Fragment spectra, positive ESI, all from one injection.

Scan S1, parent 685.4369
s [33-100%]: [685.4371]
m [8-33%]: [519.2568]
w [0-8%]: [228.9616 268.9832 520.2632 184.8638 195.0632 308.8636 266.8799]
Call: The ion is C42H63NaO4P+. This ion alone may not settle the call. Elutes at 6.5 min.

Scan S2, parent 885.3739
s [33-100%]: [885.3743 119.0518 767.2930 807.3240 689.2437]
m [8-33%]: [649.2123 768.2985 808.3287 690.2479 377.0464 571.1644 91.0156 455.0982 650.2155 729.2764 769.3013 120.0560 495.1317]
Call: Tentative composition C42H61O20+. This ion alone may not settle the call. Elutes at 6.6 min.
Peaks:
- 455.0982 = C23H19O10+
- 571.1644 = C25H31O15+
- 649.2123 = C31H37O15+
- 807.3240 = C36H55O20+
- 885.3743 = precursor

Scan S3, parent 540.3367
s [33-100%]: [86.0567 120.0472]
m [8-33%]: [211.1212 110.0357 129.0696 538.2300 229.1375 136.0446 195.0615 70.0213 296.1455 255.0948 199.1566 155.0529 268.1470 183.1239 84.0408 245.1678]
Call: No formula scored well. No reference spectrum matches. Elutes at 3.7 min.

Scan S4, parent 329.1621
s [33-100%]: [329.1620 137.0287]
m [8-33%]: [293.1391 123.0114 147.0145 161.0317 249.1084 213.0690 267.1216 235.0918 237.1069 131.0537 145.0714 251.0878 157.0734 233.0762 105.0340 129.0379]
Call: Mass differences fit 2 H2O to 293.1391. No formula scored well. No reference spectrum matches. Elutes at 3.6 min.

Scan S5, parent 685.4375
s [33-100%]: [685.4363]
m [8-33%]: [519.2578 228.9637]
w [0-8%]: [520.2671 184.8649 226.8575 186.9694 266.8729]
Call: The ion is C42H63NaO4P+. This ion alone may not settle the call. Elutes at 6.4 min.

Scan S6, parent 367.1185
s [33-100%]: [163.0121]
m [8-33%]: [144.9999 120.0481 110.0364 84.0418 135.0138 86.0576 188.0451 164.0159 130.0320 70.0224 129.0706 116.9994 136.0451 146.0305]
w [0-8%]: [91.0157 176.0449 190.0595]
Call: No formula scored well. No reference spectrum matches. Elutes at 3.4 min.

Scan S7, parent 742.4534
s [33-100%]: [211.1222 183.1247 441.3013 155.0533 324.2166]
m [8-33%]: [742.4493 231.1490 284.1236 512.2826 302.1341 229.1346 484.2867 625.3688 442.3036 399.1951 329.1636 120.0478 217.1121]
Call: No formula scored well. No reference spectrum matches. Elutes at 3.6 min.

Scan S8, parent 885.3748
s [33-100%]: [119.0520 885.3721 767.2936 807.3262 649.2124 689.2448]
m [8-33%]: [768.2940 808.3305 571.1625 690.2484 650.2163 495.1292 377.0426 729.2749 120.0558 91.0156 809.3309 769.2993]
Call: Tentative composition C42H61O20+. This ion alone may not settle the call. Elutes at 6.6 min.

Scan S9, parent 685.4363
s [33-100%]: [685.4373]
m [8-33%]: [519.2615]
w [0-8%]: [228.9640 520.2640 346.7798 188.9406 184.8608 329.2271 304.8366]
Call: Tentative composition C42H63NaO4P+. This ion alone may not settle the call. Elutes at 6.5 min.

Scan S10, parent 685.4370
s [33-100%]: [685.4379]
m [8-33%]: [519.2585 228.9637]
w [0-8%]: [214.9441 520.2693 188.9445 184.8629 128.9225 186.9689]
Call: The ion is C42H63NaO4P+. This ion alone may not settle the call. Elutes at 6.5 min.

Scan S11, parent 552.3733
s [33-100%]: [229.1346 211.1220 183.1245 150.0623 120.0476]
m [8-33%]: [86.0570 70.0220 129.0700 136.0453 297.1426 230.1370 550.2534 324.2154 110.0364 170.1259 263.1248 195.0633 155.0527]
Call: No formula scored well. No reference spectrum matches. Elutes at 3.4 min.

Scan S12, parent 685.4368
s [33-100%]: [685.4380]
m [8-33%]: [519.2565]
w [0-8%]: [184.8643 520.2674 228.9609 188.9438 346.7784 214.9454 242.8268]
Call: The ion is C42H63NaO4P+. This ion alone may not settle the call. Elutes at 6.5 min.

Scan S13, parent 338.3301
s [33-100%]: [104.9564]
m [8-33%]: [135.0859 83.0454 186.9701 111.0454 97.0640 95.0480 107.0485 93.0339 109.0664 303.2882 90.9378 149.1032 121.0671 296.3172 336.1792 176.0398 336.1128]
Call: Low-mass fragments fit 93.0339 C6H5O+. No formula scored well. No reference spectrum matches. Elutes at 6.7 min.

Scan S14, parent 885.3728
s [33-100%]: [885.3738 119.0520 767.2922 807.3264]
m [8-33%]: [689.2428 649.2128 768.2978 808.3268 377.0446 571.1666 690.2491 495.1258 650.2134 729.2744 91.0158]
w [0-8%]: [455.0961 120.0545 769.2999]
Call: Tentative composition C42H61O20+. This ion alone may not settle the call. Elutes at 6.6 min.
Peaks:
- 455.0961 = C23H19O10+
- 571.1666 = C25H31O15+
- 649.2128 = C31H37O15+
- 767.2922 = C40H47O15+
- 807.3264 = C36H55O20+
- 885.3738 = precursor

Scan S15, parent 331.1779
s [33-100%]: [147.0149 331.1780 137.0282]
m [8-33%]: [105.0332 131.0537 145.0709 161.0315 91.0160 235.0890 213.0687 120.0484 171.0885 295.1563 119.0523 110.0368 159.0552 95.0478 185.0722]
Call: Mass differences fit 2 H2O to 295.1563. No formula scored well. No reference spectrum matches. Elutes at 3.5 min.

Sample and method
Organism: Paenibacillus
Instrument: impact HD
Sample: time: 96 h; treatment: coffee extract; medium: Nutrient Broth; material: bacterial culture extract
Study: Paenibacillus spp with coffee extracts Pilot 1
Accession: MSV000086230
